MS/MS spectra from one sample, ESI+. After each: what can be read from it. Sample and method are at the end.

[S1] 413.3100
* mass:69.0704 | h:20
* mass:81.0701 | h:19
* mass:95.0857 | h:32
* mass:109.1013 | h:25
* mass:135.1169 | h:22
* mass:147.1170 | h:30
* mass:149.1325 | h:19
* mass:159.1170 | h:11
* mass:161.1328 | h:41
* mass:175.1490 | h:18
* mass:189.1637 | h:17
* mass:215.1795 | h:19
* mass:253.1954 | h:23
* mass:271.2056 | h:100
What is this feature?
By mass alone: 161.1328 C12H17+, 159.1170 C12H15+, 149.1325 C11H17+, 147.1170 C11H15+, 135.1169 C10H15+, 109.1013 C8H13+, 95.0857 C7H11+, 81.0701 C6H9+, 69.0704 C5H9+. Eluted at 420 s.

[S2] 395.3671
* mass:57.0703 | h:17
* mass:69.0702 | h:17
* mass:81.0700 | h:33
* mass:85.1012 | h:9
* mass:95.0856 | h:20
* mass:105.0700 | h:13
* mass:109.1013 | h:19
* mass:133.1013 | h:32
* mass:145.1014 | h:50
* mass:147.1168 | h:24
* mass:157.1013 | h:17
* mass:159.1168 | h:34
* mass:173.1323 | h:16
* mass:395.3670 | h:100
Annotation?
C29H47+; most likely C29H50O2 as [M+H-2H2O]+. No structure assigned. Likely class: Steroids and steroid derivatives. Eluted at 548 s.
Peak formulas, by exact mass: 57.0703: C4H9+ | 69.0702: C5H9+ | 81.0700: C6H9+ | 85.1012: C6H13+ | 95.0856: C7H11+ | 105.0700: C8H9+ | 109.1013: C8H13+ | 133.1013: C10H13+ | 145.1014: C11H13+ | 147.1168: C11H15+ | 157.1013: C12H13+ | 159.1168: C12H15+ | 173.1323: C13H17+ | 395.3670: C29H47+ (precursor)

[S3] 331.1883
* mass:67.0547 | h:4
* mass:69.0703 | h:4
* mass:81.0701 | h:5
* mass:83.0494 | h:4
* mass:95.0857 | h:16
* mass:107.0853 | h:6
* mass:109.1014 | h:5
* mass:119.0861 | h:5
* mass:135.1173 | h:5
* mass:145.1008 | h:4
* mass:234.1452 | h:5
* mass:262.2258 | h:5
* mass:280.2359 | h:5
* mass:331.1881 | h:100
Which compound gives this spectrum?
Tentative composition C18H28NaO4+. Eluted at 375 s.
Peak formulas, by exact mass: 67.0547: C5H7+ | 69.0703: C5H9+ | 81.0701: C6H9+ | 83.0494: C5H7O+ | 95.0857: C7H11+ | 107.0853: C8H11+ | 109.1014: C8H13+ | 119.0861: C9H11+ | 135.1173: C10H15+ (loss of C8H13NaO4) | 145.1008: C11H13+ (loss of C7H15NaO4) | 331.1881: C18H28NaO4+ (precursor)

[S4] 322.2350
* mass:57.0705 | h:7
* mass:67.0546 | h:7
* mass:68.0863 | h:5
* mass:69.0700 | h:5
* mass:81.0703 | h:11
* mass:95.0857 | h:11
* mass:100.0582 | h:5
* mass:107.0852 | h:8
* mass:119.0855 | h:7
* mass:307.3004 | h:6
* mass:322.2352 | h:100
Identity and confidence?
Tentative composition C17H33NNaO3+. Another ion of the same compound would help confirm this. Eluted at 370 s.
Peak formulas, by exact mass: 57.0705: C4H9+ | 67.0546: C5H7+ | 69.0700: C5H9+ | 81.0703: C6H9+ | 95.0857: C7H11+ | 107.0852: C8H11+ | 119.0855: C9H11+ | 322.2352: C17H33NNaO3+ (precursor)

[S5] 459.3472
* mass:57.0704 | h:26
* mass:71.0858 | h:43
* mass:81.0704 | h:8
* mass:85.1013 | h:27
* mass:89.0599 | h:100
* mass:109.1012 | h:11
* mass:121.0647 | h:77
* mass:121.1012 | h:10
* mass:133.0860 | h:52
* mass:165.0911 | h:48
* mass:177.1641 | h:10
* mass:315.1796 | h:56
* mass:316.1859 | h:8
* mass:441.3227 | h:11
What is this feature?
C29H47O4+; most likely C29H46O4 as [M+H]+. No structure assigned. Likely class: Prenol lipids. A better scan would help confirm this. Eluted at 413 s.
Peak formulas, by exact mass: 57.0704: C4H9+ | 71.0858: C5H11+ | 81.0704: C6H9+ | 85.1013: C6H13+ | 109.1012: C8H13+ | 121.0647: C8H9O+ | 121.1012: C9H13+ | 165.0911: C10H13O2+ | 177.1641: C13H21+

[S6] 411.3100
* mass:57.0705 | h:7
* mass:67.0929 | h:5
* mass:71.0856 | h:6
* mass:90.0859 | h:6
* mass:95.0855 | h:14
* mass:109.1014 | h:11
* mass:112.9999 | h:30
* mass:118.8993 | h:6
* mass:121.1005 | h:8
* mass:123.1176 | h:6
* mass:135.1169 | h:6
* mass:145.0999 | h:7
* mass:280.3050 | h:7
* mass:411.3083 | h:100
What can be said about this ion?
Tentative composition C24H43O5+. Eluted at 449 s.

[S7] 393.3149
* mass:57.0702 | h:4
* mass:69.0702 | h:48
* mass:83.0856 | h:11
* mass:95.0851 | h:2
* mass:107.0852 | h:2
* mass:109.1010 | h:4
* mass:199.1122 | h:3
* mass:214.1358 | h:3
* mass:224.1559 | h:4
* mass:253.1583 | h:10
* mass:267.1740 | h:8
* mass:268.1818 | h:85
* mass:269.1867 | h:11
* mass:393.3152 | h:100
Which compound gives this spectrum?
C28H41O+; most likely C28H40O as [M+H]+. No structure assigned. Likely class: Steroids and steroid derivatives. Eluted at 579 s.
Peak formulas, by exact mass: 57.0702: C4H9+ | 69.0702: C5H9+ | 83.0856: C6H11+ | 109.1010: C8H13+ | 253.1583: C18H21O+ (loss of C10H20) | 267.1740: C19H23O+ (loss of C9H18) | 268.1818: C19H24O+• | 393.3152: C28H41O+ (precursor)
Possible structures for C28H40O [M+H]+ (probability): 10% CC(C)C(C)C=CC(C)C1CC=C2C3=C(CCC21C)C1(C)CCC(=O)C=C1CC3 (in silico) | 90% none of these

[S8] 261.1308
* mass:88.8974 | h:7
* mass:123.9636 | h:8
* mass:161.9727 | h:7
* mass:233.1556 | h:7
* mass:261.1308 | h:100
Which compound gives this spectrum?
Tentative composition C16H21OS+. A better scan would help confirm this. Eluted at 505 s.

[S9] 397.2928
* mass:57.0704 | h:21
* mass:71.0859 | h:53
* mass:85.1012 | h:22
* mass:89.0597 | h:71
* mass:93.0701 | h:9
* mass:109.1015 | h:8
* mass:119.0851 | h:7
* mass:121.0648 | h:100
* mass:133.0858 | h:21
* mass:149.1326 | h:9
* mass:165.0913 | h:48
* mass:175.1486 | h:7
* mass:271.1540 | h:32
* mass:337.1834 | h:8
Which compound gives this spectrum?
Tentatively nonoxynol 4, CCCCCCCCCc1ccc(OCCOCCOCCOCCO)cc1 or a related isomer (C23H40O5, [M+H]+). Eluted at 417 s.
Peak formulas, by exact mass: 57.0704: C4H9+ | 71.0859: C5H11+ | 85.1012: C6H13+ | 93.0701: C7H9+ | 109.1015: C8H13+ | 119.0851: C9H11+ | 121.0648: C8H9O+ | 149.1326: C11H17+ | 165.0913: C10H13O2+ | 175.1486: C13H19+ | 271.1540: C14H23O5+ (loss of C9H18)
Possible structures for C23H40O5 [M+H]+ (probability): 17% CCCCCCC(C)(C)c1ccc(OCCOCCOCCOCCO)cc1 | 15% nonoxynol 4, CCCCCCCCCc1ccc(OCCOCCOCCOCCO)cc1 | 68% none of these

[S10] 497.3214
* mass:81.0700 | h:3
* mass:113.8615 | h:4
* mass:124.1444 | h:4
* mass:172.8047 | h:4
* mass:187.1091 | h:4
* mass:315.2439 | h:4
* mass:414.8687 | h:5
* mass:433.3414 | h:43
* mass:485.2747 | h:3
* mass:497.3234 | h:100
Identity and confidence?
Ranked ion formulas (unconfirmed): C26H45N2O7+ (score 0.27, explains 47%). By mass alone: 81.0700 C6H9+. Eluted at 396 s.

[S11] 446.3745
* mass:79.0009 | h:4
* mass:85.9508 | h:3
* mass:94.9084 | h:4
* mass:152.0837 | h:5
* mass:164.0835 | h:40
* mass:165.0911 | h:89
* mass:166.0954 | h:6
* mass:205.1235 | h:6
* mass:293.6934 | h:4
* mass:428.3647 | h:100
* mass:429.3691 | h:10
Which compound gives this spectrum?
Ranked ion formulas (unconfirmed): C27H48N3O2+ (score 0.85, explains 64%). Top candidate: [M+H]+ of C27H47N3O2. Under C27H48N3O2+: fragment formulas: 428.3647 C27H46N3O+, 165.0911 C10H13O2+. Precursor loses H2O to 428.3647. Eluted at 526 s.

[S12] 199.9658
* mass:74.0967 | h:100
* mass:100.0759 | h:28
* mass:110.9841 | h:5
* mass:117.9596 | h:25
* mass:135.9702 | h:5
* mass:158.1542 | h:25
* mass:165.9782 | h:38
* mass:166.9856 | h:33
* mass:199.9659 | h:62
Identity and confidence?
Tentative composition C7H6NS3+. Some main peaks are unassigned, so the spectrum may be mixed. Eluted at 553 s.

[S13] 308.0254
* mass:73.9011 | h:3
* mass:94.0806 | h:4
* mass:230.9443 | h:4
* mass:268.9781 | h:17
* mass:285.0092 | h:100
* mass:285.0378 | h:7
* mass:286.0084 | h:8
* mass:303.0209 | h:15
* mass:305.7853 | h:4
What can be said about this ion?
Reads as siloxane background ion. Eluted at 608 s.

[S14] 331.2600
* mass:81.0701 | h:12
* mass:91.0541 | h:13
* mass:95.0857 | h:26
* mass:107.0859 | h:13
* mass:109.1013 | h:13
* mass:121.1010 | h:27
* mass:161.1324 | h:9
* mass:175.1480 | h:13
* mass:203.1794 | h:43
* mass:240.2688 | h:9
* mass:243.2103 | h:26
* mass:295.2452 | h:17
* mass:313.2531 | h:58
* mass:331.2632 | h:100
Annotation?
By mass alone: 121.1010 C9H13+, 109.1013 C8H13+, 107.0859 C8H11+, 95.0857 C7H11+, 91.0541 C7H7+, 81.0701 C6H9+. Eluted at 423 s.

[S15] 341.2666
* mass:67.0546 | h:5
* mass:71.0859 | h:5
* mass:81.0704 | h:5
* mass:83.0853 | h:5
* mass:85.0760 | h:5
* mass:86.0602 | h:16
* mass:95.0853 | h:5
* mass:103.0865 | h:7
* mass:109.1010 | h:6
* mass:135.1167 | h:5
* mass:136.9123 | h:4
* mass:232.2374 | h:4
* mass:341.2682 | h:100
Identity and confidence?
Composition C18H38NaO4+; not identified further. Another ion of the same compound would help confirm this. Eluted at 431 s.

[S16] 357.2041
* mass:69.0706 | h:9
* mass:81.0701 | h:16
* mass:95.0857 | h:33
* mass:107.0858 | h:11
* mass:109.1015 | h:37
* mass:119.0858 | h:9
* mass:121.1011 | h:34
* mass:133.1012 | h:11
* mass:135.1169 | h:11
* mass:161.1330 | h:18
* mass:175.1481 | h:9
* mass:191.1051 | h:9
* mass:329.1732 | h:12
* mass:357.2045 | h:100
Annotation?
Tentative composition C20H30NaO4+. Eluted at 378 s.
Peak formulas, by exact mass: 69.0706: C5H9+ | 81.0701: C6H9+ | 95.0857: C7H11+ | 107.0858: C8H11+ | 109.1015: C8H13+ | 119.0858: C9H11+ | 121.1011: C9H13+ | 133.1012: C10H13+ | 135.1169: C10H15+ | 161.1330: C12H17+ (loss of C8H13NaO4) | 175.1481: C13H19+ (loss of C7H11NaO4) | 191.1051: C10H16NaO2+ (loss of C10H14O2) | 329.1732: C18H26NaO4+ (loss of C2H4) | 357.2045: C20H30NaO4+ (precursor)

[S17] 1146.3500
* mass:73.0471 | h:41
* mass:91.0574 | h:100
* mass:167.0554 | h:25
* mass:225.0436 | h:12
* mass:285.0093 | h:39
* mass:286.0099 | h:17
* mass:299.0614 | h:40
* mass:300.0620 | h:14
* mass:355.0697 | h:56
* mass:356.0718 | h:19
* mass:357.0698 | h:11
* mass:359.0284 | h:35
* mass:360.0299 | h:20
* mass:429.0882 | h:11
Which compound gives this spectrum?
Reads as siloxane background ion. Eluted at 627 s.

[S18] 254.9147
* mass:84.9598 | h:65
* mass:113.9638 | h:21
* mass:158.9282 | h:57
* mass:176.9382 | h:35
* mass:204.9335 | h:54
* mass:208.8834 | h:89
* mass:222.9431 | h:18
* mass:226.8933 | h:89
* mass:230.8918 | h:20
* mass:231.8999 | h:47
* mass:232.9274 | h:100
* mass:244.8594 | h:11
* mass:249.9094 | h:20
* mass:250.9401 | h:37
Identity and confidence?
Reads as inorganic or metal-containing ion. Eluted at 719 s.

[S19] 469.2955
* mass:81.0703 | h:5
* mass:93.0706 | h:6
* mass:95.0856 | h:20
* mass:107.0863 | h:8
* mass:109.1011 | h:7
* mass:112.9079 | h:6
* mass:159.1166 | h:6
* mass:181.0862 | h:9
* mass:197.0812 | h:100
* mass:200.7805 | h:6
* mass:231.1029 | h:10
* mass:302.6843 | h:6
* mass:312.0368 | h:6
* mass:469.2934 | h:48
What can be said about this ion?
Tentative composition C29H41O5+. Eluted at 464 s.
Peak formulas, by exact mass: 81.0703: C6H9+ | 93.0706: C7H9+ | 95.0856: C7H11+ | 107.0863: C8H11+ | 109.1011: C8H13+ | 159.1166: C12H15+ | 181.0862: C10H13O3+ | 197.0812: C10H13O4+ | 469.2934: C29H41O5+ (precursor)

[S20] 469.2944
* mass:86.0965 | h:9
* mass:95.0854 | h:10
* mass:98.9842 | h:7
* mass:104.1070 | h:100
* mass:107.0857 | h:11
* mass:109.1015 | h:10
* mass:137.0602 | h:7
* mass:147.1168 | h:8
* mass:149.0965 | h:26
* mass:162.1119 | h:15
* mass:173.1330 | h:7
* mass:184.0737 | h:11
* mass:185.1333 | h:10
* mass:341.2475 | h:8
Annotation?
Tentative composition C29H41O5+. Another ion of the same compound would help confirm this. Some main peaks are unassigned, so the spectrum may be mixed. Eluted at 366 s.

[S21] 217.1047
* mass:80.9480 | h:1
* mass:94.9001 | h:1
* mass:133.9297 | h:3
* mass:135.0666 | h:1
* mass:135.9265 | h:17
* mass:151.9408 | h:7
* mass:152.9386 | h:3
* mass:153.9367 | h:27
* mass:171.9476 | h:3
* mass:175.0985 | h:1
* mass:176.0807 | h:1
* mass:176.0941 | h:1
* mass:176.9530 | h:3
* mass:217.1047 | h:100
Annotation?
Reads as inorganic or metal-containing ion. A better scan would help confirm this. Eluted at 713 s.

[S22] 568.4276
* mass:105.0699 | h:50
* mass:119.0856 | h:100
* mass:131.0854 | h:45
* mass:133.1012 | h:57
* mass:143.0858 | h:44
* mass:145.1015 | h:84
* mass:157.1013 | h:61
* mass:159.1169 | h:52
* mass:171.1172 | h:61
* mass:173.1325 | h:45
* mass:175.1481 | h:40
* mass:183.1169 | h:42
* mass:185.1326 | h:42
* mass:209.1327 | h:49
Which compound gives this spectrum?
Ranked ion formulas (unconfirmed): C36H59NO2P+ (score 0.16, explains 100%). By mass alone: 173.1325 C13H17+, 171.1172 C13H15+, 159.1169 C12H15+, 157.1013 C12H13+, 145.1015 C11H13+, 143.0858 C11H11+, 133.1012 C10H13+, 131.0854 C10H11+, 119.0856 C9H11+, 105.0699 C8H9+. Eluted at 540 s.

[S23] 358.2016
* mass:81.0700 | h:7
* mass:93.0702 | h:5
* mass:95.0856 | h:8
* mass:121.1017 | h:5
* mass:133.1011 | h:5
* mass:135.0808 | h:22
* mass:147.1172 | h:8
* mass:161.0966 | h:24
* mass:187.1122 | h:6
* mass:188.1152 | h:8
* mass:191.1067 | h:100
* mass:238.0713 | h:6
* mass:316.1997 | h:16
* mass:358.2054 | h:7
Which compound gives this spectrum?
[M+NH4]+ of C21H24O4, probably Bisphenol A diglycidyl ether, CC(C)(c1ccc(OCC2CO2)cc1)c1ccc(OCC2CO2)cc1. Likely class: Benzene and substituted derivatives. Eluted at 364 s.
Peak formulas, by exact mass: 81.0700: C6H9+ | 93.0702: C7H9+ | 95.0856: C7H11+ | 121.1017: C9H13+ | 133.1011: C10H13+ | 135.0808: C9H11O+ | 147.1172: C11H15+ | 161.0966: C11H13O+ (loss of C10H15NO3) | 187.1122: C13H15O+ (loss of C8H13NO3) | 191.1067: C12H15O2+ (*C(C)(C)c1ccc(OCC2CO2)cc1) | 358.2054: C21H28NO4+ (precursor)
Possible structures for C21H24O4 [M+NH4]+ (probability): 84% Bisphenol A diglycidyl ether, CC(C)(c1ccc(OCC2CO2)cc1)c1ccc(OCC2CO2)cc1 | 16% none of these

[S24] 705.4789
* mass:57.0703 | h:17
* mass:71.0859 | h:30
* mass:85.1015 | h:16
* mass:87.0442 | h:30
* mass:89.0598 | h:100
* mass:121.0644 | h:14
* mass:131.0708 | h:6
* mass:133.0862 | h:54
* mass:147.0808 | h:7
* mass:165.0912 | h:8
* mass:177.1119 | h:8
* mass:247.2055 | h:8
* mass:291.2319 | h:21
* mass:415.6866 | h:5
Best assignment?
Tentatively CCCCCCCCCc1ccc(OCCOCCOCCOCCOCCOCCOCCOCCOCCOCCOCCO)cc1 or a related isomer (C37H68O12, [M+H]+). Likely class: Phenol ethers. Eluted at 409 s.
Peak formulas, by exact mass: 57.0703: C4H9+ | 71.0859: C5H11+ | 85.1015: C6H13+ | 87.0442: C4H7O2+ | 89.0598: C4H9O2+ | 121.0644: C8H9O+ | 131.0708: C6H11O3+ | 133.0862: C6H13O3+ | 147.0808: C10H11O+ | 165.0912: C10H13O2+ | 177.1119: C8H17O4+ | 247.2055: C17H27O+ | 291.2319: C19H31O2+
Possible structures for C37H68O12 [M+H]+ (probability): 30% CCCCCCCCCc1ccc(OCCOCCOCCOCCOCCOCCOCCOCCOCCOCCOCCO)cc1 | 70% none of these

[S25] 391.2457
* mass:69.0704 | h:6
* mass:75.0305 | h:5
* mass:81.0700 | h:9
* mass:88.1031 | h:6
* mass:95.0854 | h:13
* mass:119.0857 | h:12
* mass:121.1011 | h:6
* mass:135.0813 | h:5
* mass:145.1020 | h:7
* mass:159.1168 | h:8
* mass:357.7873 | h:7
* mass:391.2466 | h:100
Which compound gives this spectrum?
Tentative composition C21H36NaO5+. Eluted at 361 s.
Peak formulas, by exact mass: 69.0704: C5H9+ | 81.0700: C6H9+ | 95.0854: C7H11+ | 119.0857: C9H11+ | 121.1011: C9H13+ | 135.0813: C9H11O+ | 145.1020: C11H13+ | 159.1168: C12H15+ | 391.2466: C21H36NaO5+ (precursor)

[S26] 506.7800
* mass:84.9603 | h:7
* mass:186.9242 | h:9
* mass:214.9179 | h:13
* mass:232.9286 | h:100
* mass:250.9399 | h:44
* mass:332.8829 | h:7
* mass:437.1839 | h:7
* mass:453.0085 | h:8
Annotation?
Reads as inorganic or metal-containing ion. Eluted at 721 s.

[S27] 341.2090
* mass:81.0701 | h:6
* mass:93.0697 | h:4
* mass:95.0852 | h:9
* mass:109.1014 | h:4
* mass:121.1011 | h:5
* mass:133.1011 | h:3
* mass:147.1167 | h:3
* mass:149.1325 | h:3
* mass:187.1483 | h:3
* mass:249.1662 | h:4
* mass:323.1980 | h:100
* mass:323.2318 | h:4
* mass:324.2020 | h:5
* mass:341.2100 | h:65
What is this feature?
C20H30NaO3+; most likely C20H30O3 as [M+Na]+. No structure assigned. Eluted at 372 s.
Peak formulas, by exact mass: 81.0701: C6H9+ | 93.0697: C7H9+ | 95.0852: C7H11+ | 109.1014: C8H13+ | 121.1011: C9H13+ | 323.1980: C20H28NaO2+ (loss of H2O) | 341.2100: C20H30NaO3+ (precursor)
Possible structures for C20H30O3 [M+Na]+ (probability): 6% 12-Hydroxyabietic acid, CC(C)C1=CC2=CCC3C(C)(C(=O)O)CCCC3(C)C2CC1O | 6% (Ent-7alpha)-7-Hydroxy-8(14),15-pimaradien-19-oic acid, C=CC1(C)C=C2C(O)CC3C(C)(C(=O)O)CCCC3(C)C2CC1 | 88% none of these

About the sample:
Organism or sample type: Mus musculus
Mass spectrometer: Q Exactive
Study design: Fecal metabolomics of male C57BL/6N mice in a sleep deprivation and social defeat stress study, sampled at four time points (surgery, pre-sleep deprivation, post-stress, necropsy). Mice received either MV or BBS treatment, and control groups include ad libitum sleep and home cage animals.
Latitude and longitude as deposited: 42.06 N, 87.67 W
Material: stool
Time: surgery
Strain: C57BL/6N
Method: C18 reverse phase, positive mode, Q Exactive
Sleep: ad libitum
Extract: methanol-water (1:1)
Treatment: BBS (control)
Data set: ONR Primary - Stool
Repository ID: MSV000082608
